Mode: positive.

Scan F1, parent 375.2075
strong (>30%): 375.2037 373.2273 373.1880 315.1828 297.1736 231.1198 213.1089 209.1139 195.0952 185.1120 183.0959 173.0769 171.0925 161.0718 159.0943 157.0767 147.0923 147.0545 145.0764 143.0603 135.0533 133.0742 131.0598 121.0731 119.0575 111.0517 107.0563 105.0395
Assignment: Small ions: 147.0923 C9H11N2+, 145.0764 C9H9N2+, 143.0603 C9H7N2+, 131.0598 C8H7N2+. No confident formula. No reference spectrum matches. Elutes at 251 s.

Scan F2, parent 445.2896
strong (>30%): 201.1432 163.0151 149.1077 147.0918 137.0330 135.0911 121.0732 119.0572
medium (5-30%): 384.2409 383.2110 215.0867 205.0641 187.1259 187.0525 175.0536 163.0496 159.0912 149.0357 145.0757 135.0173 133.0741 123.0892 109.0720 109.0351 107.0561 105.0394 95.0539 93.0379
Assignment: Small ions: 159.0912 C10H11N2+, 149.1077 C9H13N2+, 147.0918 C9H11N2+, 145.0757 C9H9N2+, 135.0911 C8H11N2+. No confident formula. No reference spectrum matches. Elutes at 256 s.

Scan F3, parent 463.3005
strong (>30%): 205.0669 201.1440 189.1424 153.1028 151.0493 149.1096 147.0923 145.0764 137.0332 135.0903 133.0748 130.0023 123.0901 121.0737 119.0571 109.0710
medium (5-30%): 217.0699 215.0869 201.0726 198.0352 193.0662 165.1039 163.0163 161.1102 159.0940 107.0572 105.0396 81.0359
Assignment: Small ions: 153.1028 C8H13N2O+, 145.0764 C9H9N2+. No confident formula. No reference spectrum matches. Elutes at 257 s.

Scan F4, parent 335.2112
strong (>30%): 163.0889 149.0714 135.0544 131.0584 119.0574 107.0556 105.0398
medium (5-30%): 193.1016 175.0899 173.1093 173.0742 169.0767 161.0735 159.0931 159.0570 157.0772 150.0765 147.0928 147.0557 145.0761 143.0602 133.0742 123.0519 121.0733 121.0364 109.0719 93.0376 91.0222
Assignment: Small ions: 145.0761 C9H9N2+, 143.0602 C9H7N2+. No confident formula. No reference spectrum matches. Elutes at 258 s.

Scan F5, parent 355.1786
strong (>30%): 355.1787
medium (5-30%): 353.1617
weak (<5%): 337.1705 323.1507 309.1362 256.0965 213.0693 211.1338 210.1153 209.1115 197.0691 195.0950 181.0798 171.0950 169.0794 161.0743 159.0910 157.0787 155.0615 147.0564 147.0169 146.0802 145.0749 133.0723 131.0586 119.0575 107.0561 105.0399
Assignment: Mass differences fit CH4O to 323.1507, C2H6O to 309.1362. No confident formula. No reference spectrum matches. Elutes at 259 s.

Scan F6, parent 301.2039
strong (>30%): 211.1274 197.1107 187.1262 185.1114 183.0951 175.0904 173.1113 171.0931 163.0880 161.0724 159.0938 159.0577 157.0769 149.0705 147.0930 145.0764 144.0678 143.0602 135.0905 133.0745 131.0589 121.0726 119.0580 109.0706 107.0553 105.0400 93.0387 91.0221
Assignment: Small ions: 145.0764 C9H9N2+, 143.0602 C9H7N2+. No confident formula. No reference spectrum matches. Elutes at 260 s.

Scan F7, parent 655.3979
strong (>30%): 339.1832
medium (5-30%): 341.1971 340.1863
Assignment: Composition C40H56NaO6+; not identified further. Elutes at 264 s.

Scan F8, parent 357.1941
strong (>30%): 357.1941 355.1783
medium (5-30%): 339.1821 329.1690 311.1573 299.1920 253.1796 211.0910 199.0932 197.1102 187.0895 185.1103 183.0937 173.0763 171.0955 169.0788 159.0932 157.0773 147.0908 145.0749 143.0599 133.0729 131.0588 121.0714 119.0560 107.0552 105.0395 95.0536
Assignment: Tentative formulas, best first: C17H30N2O4P+ (40% of fragment height). The first would be C17H29N2O4P as [M+H]+. Assuming C17H30N2O4P+: fragment formulas: 339.1821 C17H28N2O3P+, 147.0908 C9H11N2+, 143.0599 C9H7N2+. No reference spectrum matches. Elutes at 272 s.

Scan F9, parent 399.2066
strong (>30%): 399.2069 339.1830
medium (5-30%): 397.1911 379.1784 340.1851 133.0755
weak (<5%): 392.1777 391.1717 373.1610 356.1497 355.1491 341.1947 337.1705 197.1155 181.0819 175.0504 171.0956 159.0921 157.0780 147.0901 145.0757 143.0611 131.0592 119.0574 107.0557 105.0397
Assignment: Small ions: 159.0921 C10H11N2+, 145.0757 C9H9N2+, 133.0755 C8H9N2+. No confident formula. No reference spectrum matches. Elutes at 277 s.

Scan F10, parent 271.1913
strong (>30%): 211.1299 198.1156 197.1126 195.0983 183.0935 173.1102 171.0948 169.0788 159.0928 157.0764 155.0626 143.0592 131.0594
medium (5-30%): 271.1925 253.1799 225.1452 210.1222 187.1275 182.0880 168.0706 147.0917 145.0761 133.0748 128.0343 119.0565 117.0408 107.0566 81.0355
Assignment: Mass differences fit H2O to 253.1799. Small ions: 157.0764 C10H9N2+, 147.0917 C9H11N2+, 145.0761 C9H9N2+. No confident formula. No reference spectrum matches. Elutes at 278 s.

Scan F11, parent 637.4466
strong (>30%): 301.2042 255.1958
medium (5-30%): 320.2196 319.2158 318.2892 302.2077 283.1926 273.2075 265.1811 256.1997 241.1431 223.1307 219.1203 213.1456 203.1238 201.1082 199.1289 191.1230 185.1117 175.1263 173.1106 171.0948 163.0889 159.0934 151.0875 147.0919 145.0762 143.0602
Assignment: Best ion formula, uncertain: C40H61O6+. Some main peaks are unassigned, so the spectrum may be mixed. Elutes at 282 s.

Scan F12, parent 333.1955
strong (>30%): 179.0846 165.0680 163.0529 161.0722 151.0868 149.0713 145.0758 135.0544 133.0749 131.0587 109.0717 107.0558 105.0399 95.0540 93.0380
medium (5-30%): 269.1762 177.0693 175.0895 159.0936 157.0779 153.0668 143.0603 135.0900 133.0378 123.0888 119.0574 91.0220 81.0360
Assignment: Small ions: 151.0868 C8H11N2O+, 145.0758 C9H9N2+, 143.0603 C9H7N2+. No confident formula. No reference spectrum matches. Elutes at 285 s.

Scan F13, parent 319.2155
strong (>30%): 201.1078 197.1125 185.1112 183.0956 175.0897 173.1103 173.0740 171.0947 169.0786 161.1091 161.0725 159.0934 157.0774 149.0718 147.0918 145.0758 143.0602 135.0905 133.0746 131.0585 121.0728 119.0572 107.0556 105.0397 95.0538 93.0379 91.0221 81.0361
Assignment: Small ions: 147.0918 C9H11N2+, 145.0758 C9H9N2+, 143.0602 C9H7N2+. No confident formula. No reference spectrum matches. Elutes at 285 s.

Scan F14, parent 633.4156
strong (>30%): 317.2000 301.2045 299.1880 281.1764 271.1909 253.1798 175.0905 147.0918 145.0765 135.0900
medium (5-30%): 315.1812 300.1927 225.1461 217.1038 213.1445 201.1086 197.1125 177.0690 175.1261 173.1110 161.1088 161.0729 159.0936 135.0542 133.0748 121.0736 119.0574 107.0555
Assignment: Best ion formula, uncertain: C40H57O6+. This ion alone may not settle the call. Some main peaks are unassigned, so the spectrum may be mixed. Elutes at 287 s.

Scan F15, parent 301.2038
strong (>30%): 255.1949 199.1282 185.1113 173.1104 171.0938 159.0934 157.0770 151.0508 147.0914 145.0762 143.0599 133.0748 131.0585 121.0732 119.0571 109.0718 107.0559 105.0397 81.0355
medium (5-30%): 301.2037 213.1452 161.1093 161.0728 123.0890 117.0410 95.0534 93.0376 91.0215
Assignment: Small ions: 147.0914 C9H11N2+, 145.0762 C9H9N2+, 143.0599 C9H7N2+. No confident formula. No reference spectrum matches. Elutes at 293 s.

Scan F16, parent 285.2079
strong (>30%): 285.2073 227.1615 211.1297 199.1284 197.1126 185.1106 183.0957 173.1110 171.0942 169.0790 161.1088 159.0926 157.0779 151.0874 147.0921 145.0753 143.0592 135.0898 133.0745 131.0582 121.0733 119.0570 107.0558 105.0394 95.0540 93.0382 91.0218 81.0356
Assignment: Small ions: 147.0921 C9H11N2+. No confident formula. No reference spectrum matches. Elutes at 296 s.

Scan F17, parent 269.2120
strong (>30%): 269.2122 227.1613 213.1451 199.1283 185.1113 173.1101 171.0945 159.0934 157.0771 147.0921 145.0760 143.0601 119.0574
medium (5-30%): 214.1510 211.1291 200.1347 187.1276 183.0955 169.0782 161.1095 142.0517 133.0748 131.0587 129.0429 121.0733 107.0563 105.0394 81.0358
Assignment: No confident formula. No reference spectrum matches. Elutes at 301 s.

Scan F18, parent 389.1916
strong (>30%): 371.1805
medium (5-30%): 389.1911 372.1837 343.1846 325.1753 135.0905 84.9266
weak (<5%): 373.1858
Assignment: Mass differences fit H2O to 371.1805, CH2O2 to 343.1846. No confident formula. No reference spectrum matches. Elutes at 303 s.

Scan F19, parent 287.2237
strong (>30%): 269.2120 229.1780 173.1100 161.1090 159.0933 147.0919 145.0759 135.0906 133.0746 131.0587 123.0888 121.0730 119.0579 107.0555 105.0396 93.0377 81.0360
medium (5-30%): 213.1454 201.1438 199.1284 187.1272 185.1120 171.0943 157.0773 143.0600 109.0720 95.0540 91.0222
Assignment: Mass differences fit H2O to 269.2120. Small ions: 147.0919 C9H11N2+, 145.0759 C9H9N2+, 143.0600 C9H7N2+. No confident formula. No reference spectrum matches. Elutes at 305 s.

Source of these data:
Species: Sarcophyton glaucum
MS platform: maXis
Preparation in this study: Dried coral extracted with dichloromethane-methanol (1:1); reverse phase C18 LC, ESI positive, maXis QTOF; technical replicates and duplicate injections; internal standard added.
Extract: dichloromethane-methanol (1:1)
Method: C18 reverse phase, ESI positive, maXis
Material: soft coral crude extract
Strain: S. glaucum clade F
Latitude and longitude as deposited: 7.54 N, 134.47 E
Setting: West Channel
Title: Sarcophyton coral samples from Palau
MassIVE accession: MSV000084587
